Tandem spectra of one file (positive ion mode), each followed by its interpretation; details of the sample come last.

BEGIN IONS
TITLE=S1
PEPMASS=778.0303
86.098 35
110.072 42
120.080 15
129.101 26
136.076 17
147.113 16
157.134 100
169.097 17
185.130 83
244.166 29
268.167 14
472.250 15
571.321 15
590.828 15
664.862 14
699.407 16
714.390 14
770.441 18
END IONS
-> No confident formula. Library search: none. Observed at 4.9 min.

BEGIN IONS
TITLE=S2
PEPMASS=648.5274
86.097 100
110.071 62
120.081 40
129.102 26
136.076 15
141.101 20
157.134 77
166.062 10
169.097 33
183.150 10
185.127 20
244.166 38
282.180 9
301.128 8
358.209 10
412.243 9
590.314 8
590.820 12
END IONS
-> No confident formula. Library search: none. Observed at 5.1 min.

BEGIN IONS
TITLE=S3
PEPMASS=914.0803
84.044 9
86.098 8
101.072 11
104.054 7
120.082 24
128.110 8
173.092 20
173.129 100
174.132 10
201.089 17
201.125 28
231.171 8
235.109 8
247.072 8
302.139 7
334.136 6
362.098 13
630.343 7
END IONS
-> No confident formula. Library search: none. Observed at 4.4 min.

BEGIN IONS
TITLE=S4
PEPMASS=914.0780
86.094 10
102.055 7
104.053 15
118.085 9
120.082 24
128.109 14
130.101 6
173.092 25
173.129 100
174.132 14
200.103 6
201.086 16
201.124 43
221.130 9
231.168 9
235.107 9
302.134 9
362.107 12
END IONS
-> No confident formula. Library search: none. Observed at 4.6 min.

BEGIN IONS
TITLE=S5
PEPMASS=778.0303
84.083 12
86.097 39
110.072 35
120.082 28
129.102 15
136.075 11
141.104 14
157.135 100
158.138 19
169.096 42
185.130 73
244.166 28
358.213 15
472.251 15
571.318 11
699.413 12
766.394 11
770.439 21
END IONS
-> No confident formula. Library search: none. Observed at 5.5 min.

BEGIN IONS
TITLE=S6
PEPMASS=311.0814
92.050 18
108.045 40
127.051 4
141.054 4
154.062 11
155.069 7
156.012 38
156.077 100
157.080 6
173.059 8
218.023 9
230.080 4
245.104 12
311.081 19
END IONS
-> [M+H]+ of C12H14N4O4S, probably Sulfadimethoxine, COc1cc(NS(=O)(=O)c2ccc(N)cc2)nc(OC)n1. Class: Benzene and substituted derivatives. Observed at 3.8 min.
Ranked candidates for C12H14N4O4S [M+H]+: Sulfadimethoxine, COc1cc(NS(=O)(=O)c2ccc(N)cc2)nc(OC)n1, p=79% | sulphamoprine, COc1cc(OC)nc(NS(=O)(=O)c2ccc(N)cc2)n1, p=9% | Sulfadoxine, COc1ncnc(NS(=O)(=O)c2ccc(N)cc2)c1OC, p=5% | not listed, p=7%
Peak formulas, by exact mass: 311.081: C12H15N4O4S+ precursor | 245.104: C12H13N4O2+ (H2O2S lost) | 218.023: C6H8N3O4S+ from *S(=O)(=O)Nc1cc(OC)nc(OC)n1 | 156.077: C6H10N3O2+ from *Nc1cc(OC)nc(OC)n1 | 156.012: C6H6NO2S+ from *S(=O)(=O)c1ccc(N)cc1 | 155.069: C8H11O3+ | 154.062: C6H8N3O2+ from *Nc1cc(OC)nc(OC)n1 | 127.051: C5H7N2O2+ | 108.045: C6H6NO+ | 92.050: C6H6N+ from *c1ccc(N)cc1

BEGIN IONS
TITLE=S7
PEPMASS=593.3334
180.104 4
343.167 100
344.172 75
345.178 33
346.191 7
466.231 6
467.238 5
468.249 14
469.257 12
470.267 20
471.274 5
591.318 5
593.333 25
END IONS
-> Likely formula C33H44N4O6 ([M+H]+, ion C33H45N4O6+). Observed at 4.1 min.
Ranked candidates for C33H44N4O6 [M+H]+: CCC1=C(C)C(=O)NC1CC1=NC(=Cc2[nH]c(CC3NC(=O)C(CC)C3C)c(C)c2CCC(=O)O)C(CCC(=O)O)=C1C (in silico), p=12% | CCC=C(C)C(Cc1[nH]c(C=C2N=C(CC3NC(=O)C(C)=C3CC)C(C)=C2CCC(=O)O)c(CCC(=O)O)c1C)NC=O, p=4% | not listed, p=84%
Peak formulas, by exact mass: 593.333: C33H45N4O6+ precursor | 469.257: C28H37O6+ | 467.238: C28H35O6+ | 346.191: C22H24N3O+ | 344.172: C22H22N3O+

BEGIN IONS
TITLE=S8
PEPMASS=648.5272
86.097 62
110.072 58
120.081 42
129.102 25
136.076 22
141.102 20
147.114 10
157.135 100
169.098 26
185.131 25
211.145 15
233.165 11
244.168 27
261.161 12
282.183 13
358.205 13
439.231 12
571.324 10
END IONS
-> No confident formula. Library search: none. Observed at 5.2 min.

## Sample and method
Acquired on: maXis
Study design: Fecal metabolomics of mice in a study of how CRTAM modulation affects the balance between gut microbiota and the mucosal immune system, at baseline and during enteric Salmonella infection. Fecal samples were collected from individual mice at several days around infection, alongside extraction blanks.
Sample: method: C18 reverse phase, positive ESI, Bruker maXis Impact; run type: blank
Data set: SEED - Mouse Fecal Samples
